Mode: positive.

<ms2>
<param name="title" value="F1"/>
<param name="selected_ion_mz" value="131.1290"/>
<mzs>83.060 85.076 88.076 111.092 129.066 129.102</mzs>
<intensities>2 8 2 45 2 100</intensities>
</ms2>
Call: Best ion formula, uncertain: C5H15N4+. Some main peaks are unassigned, so the spectrum may be mixed.

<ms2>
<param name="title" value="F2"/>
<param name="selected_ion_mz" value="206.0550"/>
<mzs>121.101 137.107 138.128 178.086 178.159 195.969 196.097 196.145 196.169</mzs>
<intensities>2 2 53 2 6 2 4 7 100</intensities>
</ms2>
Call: Best ion formula, uncertain: C5H14NNaO4P+. Some main peaks are unassigned, so the spectrum may be mixed.

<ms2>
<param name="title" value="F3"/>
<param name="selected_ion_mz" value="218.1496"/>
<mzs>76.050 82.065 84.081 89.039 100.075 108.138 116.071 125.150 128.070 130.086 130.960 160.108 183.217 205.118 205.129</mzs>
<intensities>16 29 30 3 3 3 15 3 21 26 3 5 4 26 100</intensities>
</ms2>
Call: Small ions: 160.108 C6H14N3O2+, 116.071 C5H10NO2+, 84.081 C5H10N+, 82.065 C5H8N+. Possible markers: 84.081 (lysine or pipecolate immonium). No formula scored well. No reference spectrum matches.

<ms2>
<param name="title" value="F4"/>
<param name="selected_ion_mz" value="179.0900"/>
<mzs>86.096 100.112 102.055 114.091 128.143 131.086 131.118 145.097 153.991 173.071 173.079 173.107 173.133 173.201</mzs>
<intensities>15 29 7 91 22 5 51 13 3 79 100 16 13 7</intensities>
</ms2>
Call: Small ions: 131.086 C10H11+, 102.055 C4H8NO2+, 100.112 C6H14N+, 86.096 C5H12N+. No formula scored well. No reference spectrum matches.

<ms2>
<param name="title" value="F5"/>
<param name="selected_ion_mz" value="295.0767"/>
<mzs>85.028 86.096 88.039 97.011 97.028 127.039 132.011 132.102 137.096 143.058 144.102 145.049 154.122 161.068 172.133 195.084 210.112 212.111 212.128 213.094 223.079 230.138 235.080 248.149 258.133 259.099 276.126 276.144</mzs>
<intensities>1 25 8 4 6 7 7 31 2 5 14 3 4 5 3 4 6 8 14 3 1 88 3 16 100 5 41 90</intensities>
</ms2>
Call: Small ions: 88.039 C3H6NO2+, 86.096 C5H12N+. Possible markers: 86.096 (leucine or isoleucine immonium). No formula scored well. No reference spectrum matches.

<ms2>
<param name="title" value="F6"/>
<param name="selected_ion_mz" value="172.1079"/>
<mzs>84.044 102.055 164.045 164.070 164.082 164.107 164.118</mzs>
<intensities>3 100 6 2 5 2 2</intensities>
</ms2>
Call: C7H14N3O2+; most likely C7H13N3O2 as [M+H]+. No structure assigned.
Peak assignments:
  102.055: C4H8NO2+ (C3H6N2 lost)

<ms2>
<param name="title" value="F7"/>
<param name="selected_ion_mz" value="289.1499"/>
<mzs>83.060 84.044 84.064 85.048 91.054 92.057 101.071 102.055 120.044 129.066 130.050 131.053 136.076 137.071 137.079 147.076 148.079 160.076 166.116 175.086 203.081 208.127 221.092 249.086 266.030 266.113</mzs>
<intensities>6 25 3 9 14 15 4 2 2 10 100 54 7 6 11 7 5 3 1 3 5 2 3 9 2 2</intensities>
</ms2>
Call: Small ions: 147.076 C5H11N2O3+, 130.050 C5H8NO3+, 129.066 C5H9N2O2+, 84.044 C4H6NO+, 83.060 C4H7N2+. Possible markers: 84.044 (glutamate or glutamine fragment). No formula scored well. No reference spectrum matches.

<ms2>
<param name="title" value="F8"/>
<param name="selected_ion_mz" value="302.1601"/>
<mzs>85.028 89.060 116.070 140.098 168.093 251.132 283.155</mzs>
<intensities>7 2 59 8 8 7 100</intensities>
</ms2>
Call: Small ions: 116.070 C5H10NO2+, 85.028 C4H5O2+. No formula scored well. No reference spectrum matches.

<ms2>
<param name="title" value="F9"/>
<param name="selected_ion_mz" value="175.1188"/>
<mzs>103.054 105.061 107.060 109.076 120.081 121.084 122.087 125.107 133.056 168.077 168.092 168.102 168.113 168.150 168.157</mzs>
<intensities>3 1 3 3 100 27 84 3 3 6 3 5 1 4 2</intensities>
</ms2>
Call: No formula scored well. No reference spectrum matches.

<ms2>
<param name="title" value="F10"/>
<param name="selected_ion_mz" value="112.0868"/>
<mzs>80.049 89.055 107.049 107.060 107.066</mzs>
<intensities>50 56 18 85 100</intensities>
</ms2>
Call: C5H10N3+; most likely C5H9N3 as [M+H]+. No structure assigned. Some main peaks are unassigned, so the spectrum may be mixed.

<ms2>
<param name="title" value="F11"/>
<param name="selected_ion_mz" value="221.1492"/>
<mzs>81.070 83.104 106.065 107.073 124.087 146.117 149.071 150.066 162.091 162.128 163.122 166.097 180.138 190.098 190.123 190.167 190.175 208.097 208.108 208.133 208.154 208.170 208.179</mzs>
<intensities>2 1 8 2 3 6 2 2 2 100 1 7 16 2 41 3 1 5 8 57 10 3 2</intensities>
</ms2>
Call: No formula scored well. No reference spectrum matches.

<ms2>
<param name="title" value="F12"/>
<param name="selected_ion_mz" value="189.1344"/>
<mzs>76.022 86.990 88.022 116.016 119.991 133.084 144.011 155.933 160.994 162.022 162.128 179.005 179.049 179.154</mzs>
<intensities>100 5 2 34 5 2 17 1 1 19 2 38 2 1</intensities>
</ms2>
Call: Best ion formula, uncertain: C7H17N4O2+. This ion alone may not settle the call. Some main peaks are unassigned, so the spectrum may be mixed.

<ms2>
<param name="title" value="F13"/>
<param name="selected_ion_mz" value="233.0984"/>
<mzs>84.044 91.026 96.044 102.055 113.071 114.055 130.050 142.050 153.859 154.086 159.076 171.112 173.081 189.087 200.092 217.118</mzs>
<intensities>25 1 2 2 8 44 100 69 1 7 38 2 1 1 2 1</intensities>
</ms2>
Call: No formula scored well. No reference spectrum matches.

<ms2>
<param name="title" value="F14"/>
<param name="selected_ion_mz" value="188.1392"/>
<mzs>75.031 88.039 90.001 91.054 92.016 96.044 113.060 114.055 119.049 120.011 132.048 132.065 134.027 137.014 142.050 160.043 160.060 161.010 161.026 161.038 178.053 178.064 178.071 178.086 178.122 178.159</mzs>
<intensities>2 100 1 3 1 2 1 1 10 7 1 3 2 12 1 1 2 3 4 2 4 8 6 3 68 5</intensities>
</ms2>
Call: Best ion formula, uncertain: C8H18N3O2+.
Peak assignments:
  88.039: C3H6NO2+

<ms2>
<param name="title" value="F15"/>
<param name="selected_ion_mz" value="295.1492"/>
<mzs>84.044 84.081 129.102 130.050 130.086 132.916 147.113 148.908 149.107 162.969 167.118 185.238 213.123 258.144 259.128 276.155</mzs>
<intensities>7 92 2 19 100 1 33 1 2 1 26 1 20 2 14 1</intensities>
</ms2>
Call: Precursor loses 2 H2O to 259.128. Formula candidates: C11H23N2O7+ 0.77. If C11H23N2O7+: peaks explained: 259.128 C11H19N2O5+, 213.123 C10H17N2O3+, 167.118 C9H15N2O+, 147.113 C6H15N2O2+, 130.086 C6H12NO2+, 130.050 C5H8NO3+, 84.081 C5H10N+, 84.044 C4H6NO+. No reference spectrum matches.

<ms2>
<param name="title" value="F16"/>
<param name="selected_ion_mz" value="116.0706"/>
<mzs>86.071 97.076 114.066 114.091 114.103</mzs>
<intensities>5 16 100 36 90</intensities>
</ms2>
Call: The ion is C5H10NO2+. Some main peaks are unassigned, so the spectrum may be mixed.

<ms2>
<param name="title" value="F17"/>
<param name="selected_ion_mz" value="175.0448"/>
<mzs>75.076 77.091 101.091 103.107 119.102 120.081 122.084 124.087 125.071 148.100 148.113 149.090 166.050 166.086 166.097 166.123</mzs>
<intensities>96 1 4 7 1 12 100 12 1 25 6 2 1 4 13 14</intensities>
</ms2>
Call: No formula scored well. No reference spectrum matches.

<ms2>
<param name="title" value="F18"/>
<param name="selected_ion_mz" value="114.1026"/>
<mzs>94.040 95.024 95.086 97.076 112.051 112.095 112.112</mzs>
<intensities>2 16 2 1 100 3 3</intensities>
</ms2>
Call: Best ion formula, uncertain: C5H12N3+. Some main peaks are unassigned, so the spectrum may be mixed.

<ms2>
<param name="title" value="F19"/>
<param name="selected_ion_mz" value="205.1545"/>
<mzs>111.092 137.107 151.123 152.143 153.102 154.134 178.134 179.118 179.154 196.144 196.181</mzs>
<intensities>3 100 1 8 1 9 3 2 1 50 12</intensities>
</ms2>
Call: Best ion formula, uncertain: C9H21N2O3+.
Peak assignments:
  137.107: C8H13N2+ (CH8O3 lost)
